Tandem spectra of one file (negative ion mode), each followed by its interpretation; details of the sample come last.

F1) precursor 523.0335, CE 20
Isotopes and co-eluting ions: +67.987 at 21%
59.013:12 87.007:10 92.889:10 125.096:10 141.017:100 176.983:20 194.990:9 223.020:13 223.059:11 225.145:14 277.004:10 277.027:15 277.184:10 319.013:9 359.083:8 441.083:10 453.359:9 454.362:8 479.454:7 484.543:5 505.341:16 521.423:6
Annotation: No confident formula. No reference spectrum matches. Observed at 879 s.

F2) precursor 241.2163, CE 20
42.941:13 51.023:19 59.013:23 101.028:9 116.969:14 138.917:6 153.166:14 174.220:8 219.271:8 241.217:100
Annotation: Tentative formulas, best first: C15H29O2- (41% of fragment height). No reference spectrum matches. Observed at 879 s.

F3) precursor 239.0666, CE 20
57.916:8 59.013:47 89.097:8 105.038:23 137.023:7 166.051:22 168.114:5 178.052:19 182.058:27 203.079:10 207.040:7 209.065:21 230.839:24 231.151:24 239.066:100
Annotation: Mass differences fit CH4O to 207.040. No confident formula. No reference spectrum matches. Observed at 883 s.

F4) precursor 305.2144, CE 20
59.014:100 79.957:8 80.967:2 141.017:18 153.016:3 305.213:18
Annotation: Tentative formulas, best first: C19H29O3- (40% of fragment height); C16H33O3S- (57% of fragment height). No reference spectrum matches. The spectrum may be mixed. Observed at 884 s.

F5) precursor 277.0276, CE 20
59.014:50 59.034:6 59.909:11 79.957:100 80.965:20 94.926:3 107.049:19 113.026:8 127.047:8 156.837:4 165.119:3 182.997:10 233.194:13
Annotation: Tentative formulas, best first: C12H9N2O4S- (64% of fragment height). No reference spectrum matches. The spectrum may be mixed. Observed at 890 s.

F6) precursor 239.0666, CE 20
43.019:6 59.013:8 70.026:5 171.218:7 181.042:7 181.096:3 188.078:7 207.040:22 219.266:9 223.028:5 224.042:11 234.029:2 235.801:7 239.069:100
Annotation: Best ion formula, uncertain: C10H11N2O5-. Observed at 892 s.

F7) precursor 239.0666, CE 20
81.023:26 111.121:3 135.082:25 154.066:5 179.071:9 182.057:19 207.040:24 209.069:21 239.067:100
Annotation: Best ion formula, uncertain: C10H11N2O5-. Observed at 900 s.
Peak assignments: 135.082: C9H11O- loss of CN2O4; 207.040: C9H7N2O4- loss of CH4O; 239.067: C10H11N2O5- (precursor)

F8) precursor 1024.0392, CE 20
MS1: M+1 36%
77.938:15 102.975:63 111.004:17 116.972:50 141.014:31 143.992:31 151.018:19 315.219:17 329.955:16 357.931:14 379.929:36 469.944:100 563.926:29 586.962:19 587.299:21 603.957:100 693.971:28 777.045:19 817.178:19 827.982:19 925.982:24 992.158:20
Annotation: No confident formula. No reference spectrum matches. Observed at 907 s.

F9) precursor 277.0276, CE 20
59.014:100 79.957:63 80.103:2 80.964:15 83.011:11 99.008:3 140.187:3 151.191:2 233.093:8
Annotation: Tentative formulas, best first: C12H9N2O4S- (68% of fragment height). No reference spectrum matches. The spectrum may be mixed. Observed at 915 s.

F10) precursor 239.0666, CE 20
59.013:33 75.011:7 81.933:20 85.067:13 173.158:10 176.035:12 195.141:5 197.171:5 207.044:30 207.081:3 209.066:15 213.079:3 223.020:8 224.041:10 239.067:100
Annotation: Best ion formula, uncertain: C10H11N2O5-. Observed at 921 s.

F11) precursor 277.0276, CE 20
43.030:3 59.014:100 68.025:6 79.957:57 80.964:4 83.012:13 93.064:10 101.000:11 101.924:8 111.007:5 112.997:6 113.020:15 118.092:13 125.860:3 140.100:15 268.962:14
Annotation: Tentative formulas, best first: C12H9N2O4S- (57% of fragment height). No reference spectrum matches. The spectrum may be mixed. Observed at 926 s.

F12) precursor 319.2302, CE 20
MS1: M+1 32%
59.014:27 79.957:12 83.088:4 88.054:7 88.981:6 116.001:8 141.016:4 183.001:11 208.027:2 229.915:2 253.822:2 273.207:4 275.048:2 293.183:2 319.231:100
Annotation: No confident formula. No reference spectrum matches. Observed at 935 s.

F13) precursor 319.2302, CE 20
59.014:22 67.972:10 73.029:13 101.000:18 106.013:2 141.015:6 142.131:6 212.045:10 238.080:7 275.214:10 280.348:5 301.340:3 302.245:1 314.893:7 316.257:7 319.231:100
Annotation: No confident formula. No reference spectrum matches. Observed at 946 s.

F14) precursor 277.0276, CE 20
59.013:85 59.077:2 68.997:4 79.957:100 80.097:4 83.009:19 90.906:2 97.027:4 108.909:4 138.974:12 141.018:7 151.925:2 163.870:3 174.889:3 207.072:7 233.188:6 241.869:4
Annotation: Tentative formulas, best first: C12H9N2O4S- (49% of fragment height). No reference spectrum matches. The spectrum may be mixed. Observed at 948 s.

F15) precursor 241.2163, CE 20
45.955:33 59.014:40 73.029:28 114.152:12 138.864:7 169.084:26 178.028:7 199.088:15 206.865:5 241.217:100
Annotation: No confident formula. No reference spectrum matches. Observed at 969 s.

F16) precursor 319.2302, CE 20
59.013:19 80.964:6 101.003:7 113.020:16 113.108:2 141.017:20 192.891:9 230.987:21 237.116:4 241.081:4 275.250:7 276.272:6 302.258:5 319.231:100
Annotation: No confident formula. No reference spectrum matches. Observed at 975 s.

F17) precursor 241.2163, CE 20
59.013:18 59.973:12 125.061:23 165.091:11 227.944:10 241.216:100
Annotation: Best ion formula, uncertain: C15H29O2-. Observed at 982 s.

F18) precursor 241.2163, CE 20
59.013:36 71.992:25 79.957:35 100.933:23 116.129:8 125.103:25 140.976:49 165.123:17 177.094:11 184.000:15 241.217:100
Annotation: No confident formula. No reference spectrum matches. Observed at 986 s.

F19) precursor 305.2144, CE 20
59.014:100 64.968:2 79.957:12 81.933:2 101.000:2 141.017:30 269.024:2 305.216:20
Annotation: Tentative formulas, best first: C19H29O3- (31% of fragment height). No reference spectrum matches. The spectrum may be mixed. Observed at 987 s.

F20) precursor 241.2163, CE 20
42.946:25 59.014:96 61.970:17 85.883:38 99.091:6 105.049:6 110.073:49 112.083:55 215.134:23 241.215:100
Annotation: No confident formula. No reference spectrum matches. Observed at 991 s.

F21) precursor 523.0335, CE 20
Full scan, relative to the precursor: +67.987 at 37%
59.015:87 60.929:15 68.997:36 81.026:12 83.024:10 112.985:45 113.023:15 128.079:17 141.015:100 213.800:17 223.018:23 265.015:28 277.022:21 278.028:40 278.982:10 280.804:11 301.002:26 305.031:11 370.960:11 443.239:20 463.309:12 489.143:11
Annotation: No confident formula. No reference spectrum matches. Observed at 992 s.

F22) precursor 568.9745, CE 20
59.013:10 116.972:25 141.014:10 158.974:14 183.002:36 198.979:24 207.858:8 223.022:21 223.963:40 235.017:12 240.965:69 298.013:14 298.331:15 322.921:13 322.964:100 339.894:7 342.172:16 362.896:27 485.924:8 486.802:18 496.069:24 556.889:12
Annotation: Likely inorganic or metal-containing ion. Observed at 999 s.

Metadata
Source given for the study: Mesocricetus auratus
Mass spectrometer: Agilent 6545 QTOF
Sample metadata: chromatography: Reversed phase; Agilent InfinityLab Poroshell 120 EC-C18 (100 x 3mm,2.7um); material: Brain
Dataset: Advanced Lipidomics Using UHPLC-ESI-QTOF-MS/MS Reveals Novel Lipids in Hibernating Syrian Hamsters
